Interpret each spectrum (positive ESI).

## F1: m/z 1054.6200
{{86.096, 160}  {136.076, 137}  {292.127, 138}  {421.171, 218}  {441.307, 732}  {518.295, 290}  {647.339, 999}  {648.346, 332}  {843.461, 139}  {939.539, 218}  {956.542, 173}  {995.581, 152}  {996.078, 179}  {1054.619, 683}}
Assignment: Low-mass fragments fit 86.096 C5H12N+. Often a marker: 86.096 (leucine or isoleucine immonium); isomers are possible. RT 324 s.

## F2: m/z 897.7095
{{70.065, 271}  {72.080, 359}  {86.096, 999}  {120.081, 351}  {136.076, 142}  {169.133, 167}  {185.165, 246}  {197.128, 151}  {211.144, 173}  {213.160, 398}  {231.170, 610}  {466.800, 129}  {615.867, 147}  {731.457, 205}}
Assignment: Low-mass fragments fit 136.076 C8H10NO+, 120.081 C8H10N+, 86.096 C5H12N+, 72.080 C4H10N+, 70.065 C4H8N+. Often a marker: 120.081 (phenylalanine immonium), 86.096 (leucine or isoleucine immonium), 70.065 (proline immonium); isomers are possible. RT 324 s.

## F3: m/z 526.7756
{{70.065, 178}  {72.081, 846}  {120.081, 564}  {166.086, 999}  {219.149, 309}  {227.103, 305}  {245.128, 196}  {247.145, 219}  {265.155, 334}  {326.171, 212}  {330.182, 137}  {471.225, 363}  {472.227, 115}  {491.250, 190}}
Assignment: Low-mass fragments fit 120.081 C8H10N+, 72.081 C4H10N+, 70.065 C4H8N+. Often a marker: 120.081 (phenylalanine immonium), 70.065 (proline immonium); isomers are possible. RT 326 s.

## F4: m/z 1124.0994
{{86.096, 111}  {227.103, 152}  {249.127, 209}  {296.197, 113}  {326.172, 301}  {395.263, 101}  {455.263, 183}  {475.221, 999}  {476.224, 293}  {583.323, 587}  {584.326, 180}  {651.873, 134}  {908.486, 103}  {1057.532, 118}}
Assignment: Low-mass fragments fit 86.096 C5H12N+. RT 327 s.

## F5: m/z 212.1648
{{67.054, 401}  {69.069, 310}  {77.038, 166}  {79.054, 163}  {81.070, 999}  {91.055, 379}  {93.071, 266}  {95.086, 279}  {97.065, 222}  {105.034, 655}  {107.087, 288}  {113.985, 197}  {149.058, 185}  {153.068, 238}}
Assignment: C12H22NO2+; most likely C12H21NO2 as [M+H]+. No structure assigned. RT 332 s.

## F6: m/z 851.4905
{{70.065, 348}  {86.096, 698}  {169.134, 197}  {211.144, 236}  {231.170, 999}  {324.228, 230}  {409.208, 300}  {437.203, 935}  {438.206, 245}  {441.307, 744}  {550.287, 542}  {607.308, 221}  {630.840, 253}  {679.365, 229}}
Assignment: Low-mass fragments fit 86.096 C5H12N+, 70.065 C4H8N+. Often a marker: 86.096 (leucine or isoleucine immonium), 70.065 (proline immonium); isomers are possible. RT 333 s.

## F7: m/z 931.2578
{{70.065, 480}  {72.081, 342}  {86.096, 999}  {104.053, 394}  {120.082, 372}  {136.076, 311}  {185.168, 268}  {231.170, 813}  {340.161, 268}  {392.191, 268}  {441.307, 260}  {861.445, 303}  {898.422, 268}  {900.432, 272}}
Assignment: Low-mass fragments fit 136.076 C8H10NO+, 86.096 C5H12N+, 72.081 C4H10N+, 70.065 C4H8N+. Often a marker: 136.076 (tyrosine immonium), 86.096 (leucine or isoleucine immonium), 70.065 (proline immonium); isomers are possible. RT 335 s.

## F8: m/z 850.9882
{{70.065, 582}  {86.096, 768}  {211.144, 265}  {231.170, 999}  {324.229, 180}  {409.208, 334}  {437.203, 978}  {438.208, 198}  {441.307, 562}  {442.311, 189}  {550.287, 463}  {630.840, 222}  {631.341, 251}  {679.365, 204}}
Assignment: Low-mass fragments fit 86.096 C5H12N+, 70.065 C4H8N+. Often a marker: 86.096 (leucine or isoleucine immonium), 70.065 (proline immonium); isomers are possible. RT 336 s.

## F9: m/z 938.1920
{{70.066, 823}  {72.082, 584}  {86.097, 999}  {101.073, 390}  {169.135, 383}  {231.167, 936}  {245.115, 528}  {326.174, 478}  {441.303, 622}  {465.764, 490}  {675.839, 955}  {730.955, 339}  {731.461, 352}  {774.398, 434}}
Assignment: Low-mass fragments fit 86.097 C5H12N+, 72.082 C4H10N+, 70.066 C4H8N+. Often a marker: 86.097 (leucine or isoleucine immonium), 70.066 (proline immonium); isomers are possible. RT 339 s.

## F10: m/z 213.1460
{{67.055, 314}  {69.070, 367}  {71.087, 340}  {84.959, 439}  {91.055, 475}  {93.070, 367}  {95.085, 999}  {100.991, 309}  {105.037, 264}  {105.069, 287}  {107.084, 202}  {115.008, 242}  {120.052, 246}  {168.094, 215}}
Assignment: Unassigned. RT 343 s.

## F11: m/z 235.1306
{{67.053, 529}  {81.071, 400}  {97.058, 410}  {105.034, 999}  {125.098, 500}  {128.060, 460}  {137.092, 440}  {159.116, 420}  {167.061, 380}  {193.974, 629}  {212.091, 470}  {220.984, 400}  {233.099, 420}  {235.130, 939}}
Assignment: Tentative composition C12H20NaO3+. Some main peaks are unassigned, so the spectrum may be mixed. RT 347 s.

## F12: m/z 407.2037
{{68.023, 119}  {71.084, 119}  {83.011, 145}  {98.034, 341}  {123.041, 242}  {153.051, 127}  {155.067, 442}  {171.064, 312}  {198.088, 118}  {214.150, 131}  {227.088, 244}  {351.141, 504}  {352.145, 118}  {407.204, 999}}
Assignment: Candidate ion formulas, none certain: C17H24N10NaO+ (89% of fragment height). Precursor loses C4H8 to 351.141. Low-mass fragments fit 98.034 C3H4N3O+. RT 351 s.

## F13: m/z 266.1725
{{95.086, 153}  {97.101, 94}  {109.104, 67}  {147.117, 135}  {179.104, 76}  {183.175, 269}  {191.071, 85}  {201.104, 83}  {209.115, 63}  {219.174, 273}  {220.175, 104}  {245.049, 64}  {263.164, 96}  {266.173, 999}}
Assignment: Low-mass fragments fit 97.101 C7H13+, 95.086 C7H11+. RT 353 s.

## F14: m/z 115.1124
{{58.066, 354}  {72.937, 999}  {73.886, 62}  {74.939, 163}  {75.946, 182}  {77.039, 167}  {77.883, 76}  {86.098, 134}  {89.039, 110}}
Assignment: Low-mass fragments fit 58.066 C3H8N+. RT 354 s.

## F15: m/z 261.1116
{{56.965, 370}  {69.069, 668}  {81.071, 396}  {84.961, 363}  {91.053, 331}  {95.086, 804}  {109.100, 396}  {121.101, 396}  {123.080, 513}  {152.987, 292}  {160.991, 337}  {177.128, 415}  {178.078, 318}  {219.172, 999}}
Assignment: Tentative composition C15H17O4+. Some main peaks are unassigned, so the spectrum may be mixed. RT 356 s.

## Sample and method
Species: Pseudomonas psychrophila
Medium: 10% cheese curd agar
Method: Bruker Impact II qTOF, 100% methanol
Strain: JB418
Extract: acetonitrile
Study: 20200311 Pseudomonas psychrophila sp JB418 MS2
